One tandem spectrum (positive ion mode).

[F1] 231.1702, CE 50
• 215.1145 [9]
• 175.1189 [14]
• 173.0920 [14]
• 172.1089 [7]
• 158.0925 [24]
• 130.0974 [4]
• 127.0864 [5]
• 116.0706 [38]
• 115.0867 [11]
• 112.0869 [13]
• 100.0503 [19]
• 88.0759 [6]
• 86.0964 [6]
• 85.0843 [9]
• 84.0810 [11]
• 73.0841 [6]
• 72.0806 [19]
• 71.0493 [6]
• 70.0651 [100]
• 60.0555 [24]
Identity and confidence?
[M+H]+ of C11H22N2O3; a weak lead is Ornithine-C6:0, CCCCCC(=O)NC(CCCN)C(=O)O or something close to it. Class: Carboxylic acids and derivatives. Estimated probability 0.54. RT 14.0 min.

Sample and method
Instrument: Thermo Orbitrap Exploris 240
Sample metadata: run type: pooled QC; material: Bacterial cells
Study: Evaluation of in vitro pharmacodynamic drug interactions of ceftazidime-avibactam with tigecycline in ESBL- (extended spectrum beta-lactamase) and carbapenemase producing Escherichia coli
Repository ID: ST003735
